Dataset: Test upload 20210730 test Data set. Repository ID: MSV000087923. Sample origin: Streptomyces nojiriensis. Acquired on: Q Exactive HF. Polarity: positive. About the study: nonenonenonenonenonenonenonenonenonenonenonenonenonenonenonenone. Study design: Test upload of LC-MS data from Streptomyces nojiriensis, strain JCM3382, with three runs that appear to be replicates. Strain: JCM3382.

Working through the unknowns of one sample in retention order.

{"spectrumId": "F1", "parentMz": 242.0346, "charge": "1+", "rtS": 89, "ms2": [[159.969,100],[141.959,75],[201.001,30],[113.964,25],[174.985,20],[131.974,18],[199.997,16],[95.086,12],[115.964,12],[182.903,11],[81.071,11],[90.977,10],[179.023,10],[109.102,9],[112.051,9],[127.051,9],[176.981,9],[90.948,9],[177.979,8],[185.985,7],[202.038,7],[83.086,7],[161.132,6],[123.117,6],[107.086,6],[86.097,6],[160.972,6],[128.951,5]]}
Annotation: Reads as inorganic or metal-containing ion.

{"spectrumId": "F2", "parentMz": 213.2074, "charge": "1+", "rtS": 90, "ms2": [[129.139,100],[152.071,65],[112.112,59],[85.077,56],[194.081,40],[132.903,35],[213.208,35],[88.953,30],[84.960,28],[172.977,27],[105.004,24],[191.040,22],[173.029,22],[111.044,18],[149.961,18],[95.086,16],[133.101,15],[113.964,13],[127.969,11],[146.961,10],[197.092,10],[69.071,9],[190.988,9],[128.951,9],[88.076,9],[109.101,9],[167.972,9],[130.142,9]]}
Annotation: Ion formula probably C11H25N4+. This spectrum alone may not be enough to confirm it. Some main peaks are unassigned, so the spectrum may be mixed.

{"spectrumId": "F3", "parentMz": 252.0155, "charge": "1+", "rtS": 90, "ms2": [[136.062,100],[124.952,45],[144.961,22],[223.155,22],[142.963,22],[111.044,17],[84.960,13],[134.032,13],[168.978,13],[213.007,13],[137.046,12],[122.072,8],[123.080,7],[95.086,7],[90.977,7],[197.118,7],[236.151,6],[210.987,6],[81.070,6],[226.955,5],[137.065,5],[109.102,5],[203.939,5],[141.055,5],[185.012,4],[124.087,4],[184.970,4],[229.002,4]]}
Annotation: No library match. Formula: undetermined.

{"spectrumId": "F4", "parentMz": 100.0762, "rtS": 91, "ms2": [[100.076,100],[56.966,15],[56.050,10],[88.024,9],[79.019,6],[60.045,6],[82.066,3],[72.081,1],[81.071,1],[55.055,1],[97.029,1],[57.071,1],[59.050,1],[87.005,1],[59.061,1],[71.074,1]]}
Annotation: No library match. Formula: undetermined. Neutral losses: H2O to 82.066.

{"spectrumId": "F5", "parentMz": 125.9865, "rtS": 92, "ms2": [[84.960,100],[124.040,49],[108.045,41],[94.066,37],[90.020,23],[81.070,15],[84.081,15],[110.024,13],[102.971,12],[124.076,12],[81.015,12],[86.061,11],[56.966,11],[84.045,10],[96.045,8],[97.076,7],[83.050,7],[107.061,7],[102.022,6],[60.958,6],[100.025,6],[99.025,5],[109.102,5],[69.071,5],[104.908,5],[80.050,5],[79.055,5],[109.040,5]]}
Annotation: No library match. Formula: undetermined.

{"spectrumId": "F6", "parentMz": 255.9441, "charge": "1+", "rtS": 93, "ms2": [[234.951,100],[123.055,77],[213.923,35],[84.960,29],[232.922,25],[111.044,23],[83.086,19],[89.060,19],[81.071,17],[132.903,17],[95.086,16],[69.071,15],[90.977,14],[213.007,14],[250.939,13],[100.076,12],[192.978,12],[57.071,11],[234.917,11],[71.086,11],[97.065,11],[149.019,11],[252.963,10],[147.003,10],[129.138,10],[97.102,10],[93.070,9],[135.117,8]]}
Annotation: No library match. Formula: undetermined.

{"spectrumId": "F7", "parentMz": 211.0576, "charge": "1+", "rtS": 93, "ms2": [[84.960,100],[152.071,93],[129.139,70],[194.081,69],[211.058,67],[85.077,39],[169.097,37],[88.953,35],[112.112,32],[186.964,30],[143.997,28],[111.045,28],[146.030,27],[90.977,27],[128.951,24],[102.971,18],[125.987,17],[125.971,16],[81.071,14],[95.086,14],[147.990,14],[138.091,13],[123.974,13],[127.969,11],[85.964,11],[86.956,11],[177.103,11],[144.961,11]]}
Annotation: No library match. Formula: undetermined. Fragments with one fitting formula: 111.045 C6H7O2+, 81.071 C6H9+.

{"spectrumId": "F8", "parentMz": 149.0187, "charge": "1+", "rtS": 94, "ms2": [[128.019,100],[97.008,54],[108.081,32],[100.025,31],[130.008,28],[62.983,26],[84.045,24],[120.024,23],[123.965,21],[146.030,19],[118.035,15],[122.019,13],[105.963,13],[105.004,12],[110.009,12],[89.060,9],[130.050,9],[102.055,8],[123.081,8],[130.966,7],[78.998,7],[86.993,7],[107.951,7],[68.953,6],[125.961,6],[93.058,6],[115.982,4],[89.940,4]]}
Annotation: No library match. Formula: undetermined.

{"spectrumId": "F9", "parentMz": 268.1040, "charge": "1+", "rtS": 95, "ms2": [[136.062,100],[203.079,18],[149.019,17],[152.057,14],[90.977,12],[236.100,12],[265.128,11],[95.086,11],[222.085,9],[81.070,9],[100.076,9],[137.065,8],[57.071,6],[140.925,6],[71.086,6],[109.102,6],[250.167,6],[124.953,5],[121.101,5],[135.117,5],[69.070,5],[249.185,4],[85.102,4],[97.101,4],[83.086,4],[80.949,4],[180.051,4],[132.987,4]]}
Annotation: [M+H]+ of C10H13N5O4; a weak lead is Adenosine, Nc1ncnc2c1ncn2C1OC(CO)C(O)C1O or something close to it.
Annotated peaks: m/z 57.071 C4H9+ | m/z 69.070 C5H9+ | m/z 71.086 C5H11+ | m/z 81.070 C6H9+ | m/z 83.086 C6H11+ | m/z 95.086 C7H11+ | m/z 97.101 C7H13+ | m/z 100.076 C5H10NO+ | m/z 136.062 C5H6N5+ | m/z 152.057 C5H6N5O+
Ranked candidates for C10H13N5O4 [M+H]+: Adenosine, Nc1ncnc2c1ncn2C1OC(CO)C(O)C1O, p=0.10 | 2-(hydroxymethyl)-5-(2-imino-1H-purin-9-yl)oxolane-3,4-diol, N=c1nc2c(c[nH]1)ncn2C1OC(CO)C(O)C1O, p=0.07 | 2-(6-aminopurin-9-yl)oxane-3,4,5-triol, Nc1ncnc2c1ncn2C1OCC(O)C(O)C1O, p=0.03 | not listed, p=0.80

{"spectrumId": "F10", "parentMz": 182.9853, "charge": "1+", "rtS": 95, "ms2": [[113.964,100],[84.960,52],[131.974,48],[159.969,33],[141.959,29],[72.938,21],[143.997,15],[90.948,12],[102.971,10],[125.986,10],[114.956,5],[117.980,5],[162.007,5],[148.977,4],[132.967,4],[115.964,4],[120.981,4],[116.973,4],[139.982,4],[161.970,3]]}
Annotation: Reads as inorganic or metal-containing ion.

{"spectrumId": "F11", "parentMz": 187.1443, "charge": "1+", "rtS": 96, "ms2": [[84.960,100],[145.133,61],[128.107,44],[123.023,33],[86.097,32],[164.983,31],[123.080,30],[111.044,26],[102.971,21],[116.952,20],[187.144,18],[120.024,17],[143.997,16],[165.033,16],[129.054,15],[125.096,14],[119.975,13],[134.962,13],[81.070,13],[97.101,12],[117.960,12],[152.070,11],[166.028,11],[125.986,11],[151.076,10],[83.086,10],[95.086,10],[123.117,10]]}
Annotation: Ion formula probably C9H19N2O2+. This spectrum alone may not be enough to confirm it. Some main peaks are unassigned, so the spectrum may be mixed.

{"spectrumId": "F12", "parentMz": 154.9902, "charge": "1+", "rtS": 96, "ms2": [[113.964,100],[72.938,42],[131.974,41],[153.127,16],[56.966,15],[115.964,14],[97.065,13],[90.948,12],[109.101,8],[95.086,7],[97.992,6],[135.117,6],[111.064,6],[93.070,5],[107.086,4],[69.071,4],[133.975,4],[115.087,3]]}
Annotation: Reads as inorganic or metal-containing ion. A better scan would help confirm this.

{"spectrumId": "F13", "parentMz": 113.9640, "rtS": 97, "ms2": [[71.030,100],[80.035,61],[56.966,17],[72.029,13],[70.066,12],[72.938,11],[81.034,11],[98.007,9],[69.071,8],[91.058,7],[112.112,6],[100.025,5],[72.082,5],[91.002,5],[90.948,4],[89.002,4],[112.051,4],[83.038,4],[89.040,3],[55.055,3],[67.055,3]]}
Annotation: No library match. Formula: undetermined.

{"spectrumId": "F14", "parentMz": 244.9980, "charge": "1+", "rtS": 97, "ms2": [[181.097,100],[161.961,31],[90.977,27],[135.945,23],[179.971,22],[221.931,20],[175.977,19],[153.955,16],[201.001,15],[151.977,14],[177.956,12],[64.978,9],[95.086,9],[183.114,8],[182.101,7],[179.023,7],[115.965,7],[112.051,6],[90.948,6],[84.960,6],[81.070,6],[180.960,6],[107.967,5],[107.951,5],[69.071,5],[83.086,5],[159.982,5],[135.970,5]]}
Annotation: Reads as inorganic or metal-containing ion.

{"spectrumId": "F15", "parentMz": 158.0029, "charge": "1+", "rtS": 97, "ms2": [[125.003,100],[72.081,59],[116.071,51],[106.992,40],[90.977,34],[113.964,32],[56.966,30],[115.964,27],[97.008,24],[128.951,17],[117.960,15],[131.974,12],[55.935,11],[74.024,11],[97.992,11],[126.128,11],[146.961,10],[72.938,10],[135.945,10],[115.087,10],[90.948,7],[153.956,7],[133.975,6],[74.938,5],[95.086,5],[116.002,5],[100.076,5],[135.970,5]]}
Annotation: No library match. Formula: undetermined.

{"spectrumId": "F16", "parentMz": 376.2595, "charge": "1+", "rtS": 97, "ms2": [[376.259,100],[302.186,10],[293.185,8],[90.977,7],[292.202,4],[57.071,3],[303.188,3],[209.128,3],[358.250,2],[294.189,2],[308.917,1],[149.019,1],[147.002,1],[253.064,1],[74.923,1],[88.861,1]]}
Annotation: Ion formula probably C21H34N3O3+. This spectrum alone may not be enough to confirm it.
Annotated peaks: m/z 57.071 C4H9+ | m/z 209.128 C11H17N2O2+ | m/z 292.202 C16H26N3O2+ | m/z 302.186 C17H24N3O2+ | m/z 358.250 C21H32N3O2+ | m/z 376.259 C21H34N3O3+ precursor
Ranked candidates for C21H33N3O3 [M+H]+: CC(C)(C)C(=O)Nc1cc(NC(=O)C(C)(C)C)cc(NC(=O)C(C)(C)C)c1, p=0.31 | N-[3,5-bis(2-methylbutanoylamino)phenyl]-2-methylbutanamide, CCC(C)C(=O)Nc1cc(NC(=O)C(C)CC)cc(NC(=O)C(C)CC)c1, p=0.07 | not listed, p=0.62

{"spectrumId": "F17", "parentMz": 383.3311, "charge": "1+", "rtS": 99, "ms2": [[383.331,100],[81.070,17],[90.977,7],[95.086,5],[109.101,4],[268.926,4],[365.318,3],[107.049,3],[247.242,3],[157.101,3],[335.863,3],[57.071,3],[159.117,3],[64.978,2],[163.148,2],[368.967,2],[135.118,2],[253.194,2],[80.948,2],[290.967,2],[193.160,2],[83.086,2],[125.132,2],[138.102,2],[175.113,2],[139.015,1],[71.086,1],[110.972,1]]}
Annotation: Likely formula C27H42O ([M+H]+, ion C27H43O+).
Annotated peaks: m/z 57.071 C4H9+ | m/z 71.086 C5H11+ | m/z 81.070 C6H9+ | m/z 83.086 C6H11+ | m/z 95.086 C7H11+ | m/z 107.049 C7H7O+ | m/z 109.101 C8H13+ | m/z 125.132 C9H17+ | m/z 135.118 C10H15+ | m/z 157.101 C12H13+ | m/z 159.117 C12H15+ | m/z 163.148 C12H19+ | m/z 175.113 C12H15O+ | m/z 193.160 C13H21O+ | m/z 247.242 C18H31+ | m/z 383.331 C27H43O+ precursor
Ranked candidates: 3,5-cholestadien-7-one, CC(C)CCCC(C)C1CCC2C3C(=O)C=C4C=CCCC4(C)C3CCC12C as [M+H]+, p=0.15 | CC(C)CCCC(C)C1CCC2C3C(C=O)=C4C=CCCC4(C)C3CCC12C as [M+H]+, p=0.13 | 20,22-dihydroxycholesterol, CC(C)CCC(O)C(C)(O)C1CCC2C3CC=C4CC(O)CCC4(C)C3CCC21C as [M+H-2H2O]+, p=0.06 | 7-Oxocholesterol, CC(C)CCCC(C)C1CCC2C3C(=O)C=C4CC(O)CCC4(C)C3CCC12C as [M+H-H2O]+, p=0.04 | not listed, p=0.62

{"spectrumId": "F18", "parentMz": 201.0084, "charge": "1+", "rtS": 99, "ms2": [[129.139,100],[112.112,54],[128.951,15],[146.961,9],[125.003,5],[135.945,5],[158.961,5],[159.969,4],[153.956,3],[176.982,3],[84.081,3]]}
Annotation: Reads as iron adduct ion (FeC6H11NO3+).

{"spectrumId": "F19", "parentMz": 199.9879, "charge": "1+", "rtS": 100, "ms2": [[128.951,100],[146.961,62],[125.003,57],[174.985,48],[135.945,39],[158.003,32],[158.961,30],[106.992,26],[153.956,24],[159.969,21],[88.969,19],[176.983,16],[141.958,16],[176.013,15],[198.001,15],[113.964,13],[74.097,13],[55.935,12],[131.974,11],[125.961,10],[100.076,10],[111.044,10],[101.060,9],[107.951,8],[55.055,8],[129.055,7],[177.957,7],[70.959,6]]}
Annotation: Reads as iron adduct ion (FeC5H8N2O3+).
